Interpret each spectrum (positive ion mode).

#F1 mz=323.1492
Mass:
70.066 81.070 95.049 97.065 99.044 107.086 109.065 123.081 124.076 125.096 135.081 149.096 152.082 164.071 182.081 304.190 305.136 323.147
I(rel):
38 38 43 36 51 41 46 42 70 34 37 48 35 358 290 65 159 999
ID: Small ions: 152.082 C7H10N3O+, 135.081 C9H11O+, 124.076 C7H10NO+, 109.065 C7H9O+, 107.086 C8H11+, 99.044 C5H7O2+, 97.065 C6H9O+, 95.049 C6H7O+, 81.070 C6H9+, 70.066 C4H8N+. Formula: undetermined. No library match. RT = 2.4 min

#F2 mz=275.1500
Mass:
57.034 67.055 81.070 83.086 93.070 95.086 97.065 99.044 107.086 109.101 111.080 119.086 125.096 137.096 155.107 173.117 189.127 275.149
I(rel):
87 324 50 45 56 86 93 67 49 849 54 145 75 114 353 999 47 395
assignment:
[C3H5O+] [C5H7+] [C6H9+ (C7H14O6 lost)] [C6H11+ (C7H12O6 lost)] [C7H9+ (C6H14O6 lost)] [C7H11+ (C6H12O6 lost)] [C6H9O+ (C7H14O5 lost)] [C5H7O2+ (C8H16O4 lost)] [C8H11+ (C5H12O6 lost)] [C8H13+ (C5H10O6 lost)] [C7H11O+ (C6H12O5 lost)] [C9H11+ (C4H12O6 lost)] - [C9H13O+ (C4H10O5 lost)] [C9H15O2+ (C4H8O4 lost)] [C9H17O3+ (C4H6O3 lost)] - [C13H23O6+ (precursor)]
ID: Tentative composition C13H23O6+. RT = 2.4 min

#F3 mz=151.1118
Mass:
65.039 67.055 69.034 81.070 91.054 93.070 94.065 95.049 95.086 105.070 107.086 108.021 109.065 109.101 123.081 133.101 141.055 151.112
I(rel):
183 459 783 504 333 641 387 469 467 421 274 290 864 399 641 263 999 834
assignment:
[C5H5+ (C5H10O lost)] [C5H7+ (C5H8O lost)] [C4H5O+ (C6H10 lost)] [C6H9+ (C4H6O lost)] [C7H7+ (C3H8O lost)] [C7H9+ (C3H6O lost)] - [C6H7O+ (C4H8 lost)] [C7H11+ (C3H4O lost)] [C8H9+ (C2H6O lost)] [C8H11+ (C2H4O lost)] - [C7H9O+ (C3H6 lost)] [C8H13+ (C2H2O lost)] - - - [C10H15O+ (precursor)]
ID: Ion formula C10H15O+; adduct and structure open. RT = 2.5 min

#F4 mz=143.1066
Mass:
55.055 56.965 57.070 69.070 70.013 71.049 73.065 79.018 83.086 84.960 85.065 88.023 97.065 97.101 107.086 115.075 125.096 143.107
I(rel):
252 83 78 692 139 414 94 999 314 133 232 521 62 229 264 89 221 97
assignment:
[C4H7+ (C4H8O2 lost)] - [C4H9+ (C4H6O2 lost)] [C5H9+ (C3H6O2 lost)] - [C4H7O+ (C4H8O lost)] [C4H9O+ (C4H6O lost)] - [C6H11+ (C2H4O2 lost)] - [C5H9O+ (C3H6O lost)] - [C6H9O+ (C2H6O lost)] [C7H13+ (CH2O2 lost)] [C8H11+ (2 H2O lost)] [C6H11O2+ (C2H4 lost)] - [C8H15O2+ (precursor)]
ID: Likely formula C8H14O2 ([M+H]+, ion C8H15O2+). RT = 2.5 min

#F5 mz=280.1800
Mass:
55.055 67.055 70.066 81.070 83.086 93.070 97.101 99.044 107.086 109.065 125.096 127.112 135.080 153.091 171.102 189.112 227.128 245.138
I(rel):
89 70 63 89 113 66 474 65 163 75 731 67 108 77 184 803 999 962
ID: Small ions: 127.112 C8H15O+, 107.086 C8H11+, 97.101 C7H13+, 93.070 C7H9+, 83.086 C6H11+, 81.070 C6H9+, 70.066 C4H8N+, 67.055 C5H7+, 55.055 C4H7+. Formula: undetermined. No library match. RT = 2.5 min

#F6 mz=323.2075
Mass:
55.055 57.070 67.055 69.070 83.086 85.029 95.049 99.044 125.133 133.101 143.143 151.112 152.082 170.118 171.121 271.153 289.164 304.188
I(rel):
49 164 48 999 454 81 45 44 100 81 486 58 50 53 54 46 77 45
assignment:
[C4H7+] [C4H9+] [C5H7+] [C5H9+] [C6H11+] [C4H5O2+] [C6H7O+] [C5H7O2+] [C9H17+ (C7H10N4O3 lost)] - [C9H19O+ (C7H8N4O2 lost)] [C10H15O+ (C6H12N4O2 lost)] [C7H10N3O+ (C9H17NO2 lost)] [C9H16NO2+ (C7H11N3O lost)] - - - -
ID: Tentative composition C16H27N4O3+. The call may need more than this one scan. RT = 2.6 min

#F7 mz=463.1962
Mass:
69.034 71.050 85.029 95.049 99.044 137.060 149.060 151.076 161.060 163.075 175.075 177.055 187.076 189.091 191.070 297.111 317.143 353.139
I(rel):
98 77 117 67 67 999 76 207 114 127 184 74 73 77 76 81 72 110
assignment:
[C4H5O+] [C4H7O+] [C4H5O2+] [C6H7O+] [C5H7O2+] [C8H9O2+] [C9H9O2+] [C9H11O2+] [C10H9O2+] [C10H11O2+] [C11H11O2+] [C10H9O3+] [C12H11O2+] [C12H13O2+] [C11H11O3+] [C18H17O4+ (C6H14O5 lost)] - [C21H21O5+ (C3H10O4 lost)]
ID: Tentative composition C24H31O9+. RT = 2.6 min

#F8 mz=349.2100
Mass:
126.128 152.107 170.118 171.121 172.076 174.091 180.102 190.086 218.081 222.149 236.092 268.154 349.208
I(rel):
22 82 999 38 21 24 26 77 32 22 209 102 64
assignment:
- [C9H14NO+ (C10H15NO3 lost)] [C9H16NO2+ (C10H13NO2 lost)] - - - - [C11H12NO2+ (C8H17NO2 lost)] - - [C12H14NO4+ (C7H15N lost)] [C14H22NO4+ (C5H7N lost)] [C19H29N2O4+ (precursor)]
ID: Likely formula C19H28N2O4 ([M+H]+, ion C19H29N2O4+). RT = 2.7 min

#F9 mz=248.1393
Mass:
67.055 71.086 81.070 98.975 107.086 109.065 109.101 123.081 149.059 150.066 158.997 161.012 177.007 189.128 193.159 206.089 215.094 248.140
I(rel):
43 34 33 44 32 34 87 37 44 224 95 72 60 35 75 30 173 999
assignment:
[C5H7+ (C8H11N3O2 lost)] [C5H11+ (C8H7N3O2 lost)] [C6H9+ (C7H9N3O2 lost)] - [C8H11+ (C5H7N3O2 lost)] [C7H9O+ (C6H9N3O lost)] [C8H13+ (C5H5N3O2 lost)] - [C7H7N3O+•] [C7H8N3O+ (C6H10O lost)] - - - - - - [C13H13NO2+•] [C13H18N3O2+ (precursor)]
ID: Tentative composition C13H18N3O2+. RT = 2.7 min

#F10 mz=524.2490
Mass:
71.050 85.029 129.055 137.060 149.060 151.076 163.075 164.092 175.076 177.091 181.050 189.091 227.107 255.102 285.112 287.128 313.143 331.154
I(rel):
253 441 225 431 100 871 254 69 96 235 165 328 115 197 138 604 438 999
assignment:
[C4H7O+] [C4H5O2+] [C6H9O3+] [C8H9O2+] [C9H9O2+] [C9H11O2+] [C10H11O2+] [C6H14NO4+] [C11H11O2+] [C11H13O2+] [C9H9O4+] [C12H13O2+] [C15H15O2+] [C16H15O3+] [C17H17O4+] [C17H19O4+] [C19H21O4+] [C19H23O5+ (C7H15NO5 lost)]
ID: Tentatively COc1ccc(C2Oc3c(OC)cc(CCCO)cc3C2COC2OC(C)C(O)C(O)C2O)cc1O or a related isomer (C26H34O10, [M+NH4]+). Class: 2-arylbenzofuran flavonoids. RT = 2.8 min.
Candidates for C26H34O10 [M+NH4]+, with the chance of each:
Icariside E4, COc1cc(C2Oc3c(OC)cc(CCCO)cc3C2CO)ccc1OC1OC(C)C(O)C(O)C1O, p=0.30
Dihydrodehydrodiconiferyl alcohol 9-O-, COc1cc(C2Oc3c(OC)cc(CCCO)cc3C2COC2OC(C)C(O)C(O)C2O)ccc1O, p=0.07
COc1ccc(C2Oc3c(OC)cc(CCCO)cc3C2COC2OC(C)C(O)C(O)C2O)cc1O, p=0.03
something else, p=0.60

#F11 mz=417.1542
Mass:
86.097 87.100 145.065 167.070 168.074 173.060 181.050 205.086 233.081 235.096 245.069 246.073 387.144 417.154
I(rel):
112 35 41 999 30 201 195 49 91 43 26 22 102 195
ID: Losses from the precursor: CH2O to 387.144. Small ions: 86.097 C5H12N+. Formula: undetermined. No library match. RT = 2.8 min

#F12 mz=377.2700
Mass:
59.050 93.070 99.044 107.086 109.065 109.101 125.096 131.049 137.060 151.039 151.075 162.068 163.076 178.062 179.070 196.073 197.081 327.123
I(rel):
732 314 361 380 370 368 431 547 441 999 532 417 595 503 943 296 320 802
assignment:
[C3H7O+] [C7H9+] [C5H7O2+] [C8H11+] [C7H9O+] [C8H13+] - [C9H7O+] [C8H9O2+] [C8H7O3+] [C9H11O2+] [C10H10O2+•] [C10H11O2+] [C10H10O3+•] [C10H11O3+ (C13H26O lost)] [C10H12O4+•] [C10H13O4+ (C13H24 lost)] -
ID: Tentative composition C23H37O4+. RT = 3.1 min

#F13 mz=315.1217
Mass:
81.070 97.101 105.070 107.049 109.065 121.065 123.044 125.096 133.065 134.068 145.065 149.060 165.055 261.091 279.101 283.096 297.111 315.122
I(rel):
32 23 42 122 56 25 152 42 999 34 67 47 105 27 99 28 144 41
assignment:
- - [C8H9+] [C7H7O+] [C7H9O+] - [C7H7O2+ (C11H12O3 lost)] - [C9H9O+ (C9H10O4 lost)] - [C10H9O+ (C8H10O4 lost)] [C9H9O2+ (C9H10O3 lost)] [C9H9O3+ (C9H10O2 lost)] - [C18H15O3+ (2 H2O lost)] - [C18H17O4+ (H2O lost)] [C18H19O5+ (precursor)]
ID: Tentatively 6-Hydroxyenterolactone, O=C1OCC(Cc2cccc(O)c2)C1Cc1cc(O)ccc1O or a related isomer (C18H18O5, [M+H]+). Class: Furanoid lignans. RT = 3.1 min.
Candidates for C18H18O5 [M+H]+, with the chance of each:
5-Hydroxyenterolactone, O=C1OCC(Cc2cccc(O)c2)C1Cc1cc(O)cc(O)c1, p=0.26
4'-Hydroxyenterolactone, O=C1OCC(Cc2ccc(O)c(O)c2)C1Cc1cccc(O)c1, p=0.10
4-Hydroxyenterolactone, O=C1OCC(Cc2cccc(O)c2)C1Cc1ccc(O)c(O)c1, p=0.08
6'-Hydroxyenterolactone, O=C1OCC(Cc2cc(O)ccc2O)C1Cc1cccc(O)c1, p=0.04
6-Hydroxyenterolactone, O=C1OCC(Cc2cccc(O)c2)C1Cc1cc(O)ccc1O, p=0.04
something else, p=0.48

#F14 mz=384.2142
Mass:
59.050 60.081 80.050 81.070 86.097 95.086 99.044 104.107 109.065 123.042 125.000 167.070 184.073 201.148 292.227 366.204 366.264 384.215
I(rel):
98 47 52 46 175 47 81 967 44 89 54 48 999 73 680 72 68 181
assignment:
[C3H7O+] [C3H10N+] [C5H6N+] [C6H9+] [C5H12N+] [C7H11+] [C5H7O2+] [C5H14NO+] [C7H9O+] - [C2H6O4P+] [C9H11O3+] [C5H15NO4P+] [C11H21O3+ (C5H14NO4P lost)] - [C16H33NO6P+ (H2O lost)] - [C16H35NO7P+ (precursor)]
ID: Tentatively the lipid LPC 8:0 (C16H34NO7P, [M+H]+). RT = 3.1 min

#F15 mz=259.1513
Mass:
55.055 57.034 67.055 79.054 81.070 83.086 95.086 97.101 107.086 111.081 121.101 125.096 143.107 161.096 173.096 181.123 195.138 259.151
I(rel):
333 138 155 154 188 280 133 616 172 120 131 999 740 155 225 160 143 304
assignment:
[C4H7+] [C3H5O+] [C5H7+ (C4H12N6O3 lost)] - - - - - - - - - - - - - - [C9H19N6O3+ (precursor)]
ID: Tentative composition C9H19N6O3+. The call may need more than this one scan. RT = 3.2 min.
Candidates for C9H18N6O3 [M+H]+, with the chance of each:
NC(=O)C(CCCN=C(N)N)NC(=O)CNC=O, p=0.10
NC(=O)CNC(=O)C(CCCN=C(N)N)NC=O (in silico), p=0.09
something else, p=0.81

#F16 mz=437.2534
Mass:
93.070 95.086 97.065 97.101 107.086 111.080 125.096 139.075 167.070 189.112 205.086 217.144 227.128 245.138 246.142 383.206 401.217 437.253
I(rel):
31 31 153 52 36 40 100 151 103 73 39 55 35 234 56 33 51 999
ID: Ranked ion formulas (unconfirmed): C24H37O7+ (87% of fragment height). Assuming C24H37O7+: peaks explained: 383.206 C20H31O7+, 245.138 C12H21O5+, 227.128 C12H19O4+, 217.144 C11H21O4+, 205.086 C12H13O3+, 189.112 C9H17O4+, 167.070 C9H11O3+, 139.075 C8H11O2+, 111.080 C7H11O+, 107.086 C8H11+, 97.101 C7H13+, 97.065 C6H9O+, 95.086 C7H11+, 93.070 C7H9+. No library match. RT = 3.2 min

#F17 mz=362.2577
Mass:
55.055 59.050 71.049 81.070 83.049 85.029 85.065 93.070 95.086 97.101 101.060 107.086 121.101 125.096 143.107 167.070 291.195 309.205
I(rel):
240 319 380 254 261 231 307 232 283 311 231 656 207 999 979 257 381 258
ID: Small ions: 143.107 C8H15O2+, 107.086 C8H11+, 97.101 C7H13+, 95.086 C7H11+, 93.070 C7H9+, 85.065 C5H9O+, 85.029 C4H5O2+, 83.049 C5H7O+, 81.070 C6H9+, 71.049 C4H7O+, 59.050 C3H7O+, 55.055 C4H7+. Formula: undetermined. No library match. RT = 3.3 min

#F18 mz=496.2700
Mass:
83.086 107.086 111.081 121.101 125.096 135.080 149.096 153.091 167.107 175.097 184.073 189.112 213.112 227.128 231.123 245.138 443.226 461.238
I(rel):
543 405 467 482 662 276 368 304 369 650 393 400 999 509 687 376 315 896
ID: Small ions: 149.096 C10H13O+, 111.081 C7H11O+, 107.086 C8H11+, 83.086 C6H11+. Formula: undetermined. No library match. RT = 3.3 min

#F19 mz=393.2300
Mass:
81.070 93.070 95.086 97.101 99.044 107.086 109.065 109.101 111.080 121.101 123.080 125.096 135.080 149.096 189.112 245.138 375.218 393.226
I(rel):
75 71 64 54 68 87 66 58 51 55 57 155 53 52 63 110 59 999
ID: Small ions: 149.096 C10H13O+, 109.101 C8H13+, 109.065 C7H9O+, 107.086 C8H11+, 99.044 C5H7O2+, 97.101 C7H13+, 95.086 C7H11+, 93.070 C7H9+, 81.070 C6H9+. Ranked ion formulas (unconfirmed): C19H37O6S+ (95% of fragment height). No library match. RT = 3.4 min

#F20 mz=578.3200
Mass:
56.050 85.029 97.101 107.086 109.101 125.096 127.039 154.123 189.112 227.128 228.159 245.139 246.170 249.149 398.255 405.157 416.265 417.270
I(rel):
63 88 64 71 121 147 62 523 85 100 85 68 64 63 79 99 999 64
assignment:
[C3H6N+] [C4H5O2+] [C7H13+] [C8H11+] [C8H13+] - [C6H7O3+] [C9H16NO+] [C9H17O4+] [C12H19O4+] [C12H22NO3+] [C12H21O5+] [C12H24NO4+] [C15H21O3+] [C21H36NO6+ (C6H12O6 lost)] - [C21H38NO7+ (C6H10O5 lost)] -
ID: Tentative composition C27H48NO12+. A better scan would help confirm this. RT = 3.4 min

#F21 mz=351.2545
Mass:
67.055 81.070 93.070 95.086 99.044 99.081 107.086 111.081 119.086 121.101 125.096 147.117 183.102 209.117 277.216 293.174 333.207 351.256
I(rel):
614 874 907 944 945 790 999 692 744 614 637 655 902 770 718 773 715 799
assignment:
[C5H7+] [C6H9+] [C7H9+] [C7H11+] [C5H7O2+] [C6H11O+] [C8H11+] [C7H11O+] [C9H11+] - - [C11H15+] [C10H15O3+ (C11H20O lost)] [C12H17O3+ (C9H18O lost)] [C18H29O2+ (C3H6O2 lost)] [C17H25O4+ (C4H10 lost)] - [C21H35O4+ (precursor)]
ID: Tentative composition C21H35O4+. RT = 3.6 min

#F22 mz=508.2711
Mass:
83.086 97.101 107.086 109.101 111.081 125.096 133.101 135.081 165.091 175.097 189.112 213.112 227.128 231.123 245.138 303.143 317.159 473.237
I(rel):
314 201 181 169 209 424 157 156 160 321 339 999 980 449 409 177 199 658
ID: Small ions: 135.081 C9H11O+, 111.081 C7H11O+, 109.101 C8H13+, 107.086 C8H11+, 97.101 C7H13+, 83.086 C6H11+. Ranked ion formulas (unconfirmed): C27H42NO6S+ (96% of fragment height). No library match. RT = 3.6 min

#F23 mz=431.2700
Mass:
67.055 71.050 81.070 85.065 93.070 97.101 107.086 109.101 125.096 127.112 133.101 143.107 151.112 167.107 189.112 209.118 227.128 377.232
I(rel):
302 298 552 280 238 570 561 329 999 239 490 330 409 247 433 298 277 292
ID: Small ions: 151.112 C10H15O+, 143.107 C8H15O2+, 127.112 C8H15O+, 109.101 C8H13+, 107.086 C8H11+, 97.101 C7H13+, 93.070 C7H9+, 85.065 C5H9O+, 81.070 C6H9+, 71.050 C4H7O+, 67.055 C5H7+. Ranked ion formulas (unconfirmed): C20H39N4O4S+ (96% of fragment height). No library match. RT = 3.7 min

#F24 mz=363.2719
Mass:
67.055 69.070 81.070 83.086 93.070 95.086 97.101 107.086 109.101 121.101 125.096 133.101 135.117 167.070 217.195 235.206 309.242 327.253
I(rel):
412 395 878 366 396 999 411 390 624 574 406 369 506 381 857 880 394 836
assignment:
[C5H7+] [C5H9+] [C6H9+] [C6H11+] [C7H9+] [C7H11+] [C7H13+] [C8H11+] [C8H13+] - - - [C10H15+] [C9H11O3+ (C10H28O3 lost)] [C16H25+ (C3H14O6 lost)] [C16H27O+ (C3H12O5 lost)] [C19H33O3+ (3 H2O lost)] [C19H35O4+ (2 H2O lost)]
ID: Likely the lipid MG 16:0;O2 (C19H38O6, [M+H]+). RT = 3.8 min

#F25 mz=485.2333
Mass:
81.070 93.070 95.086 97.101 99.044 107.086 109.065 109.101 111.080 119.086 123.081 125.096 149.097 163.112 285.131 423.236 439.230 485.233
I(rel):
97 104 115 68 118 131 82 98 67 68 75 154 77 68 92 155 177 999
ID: Ranked ion formulas (unconfirmed): C19H37N2O12+ (100% of fragment height). The first would be C19H36N2O12 as [M+H]+. Assuming C19H37N2O12+: fragment formulas: 439.230 C18H35N2O10+, 423.236 C18H35N2O9+, 285.131 C9H21N2O8+, 163.112 C11H15O+, 149.097 C10H13O+, 119.086 C9H11+, 111.080 C7H11O+, 109.101 C8H13+, 109.065 C7H9O+, 107.086 C8H11+, 99.044 C5H7O2+, 97.101 C7H13+, 95.086 C7H11+, 93.070 C7H9+, 81.070 C6H9+. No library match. RT = 3.8 min

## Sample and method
Organism or sample type: Homo sapiens
Instrument: Q Exactive
Extract: ethanol-water (9:1)
Method: C18 positive ESI, Q Exactive
Material: feces
Clinical group: healthy
Data set: Amerindians UrbanizationGradient
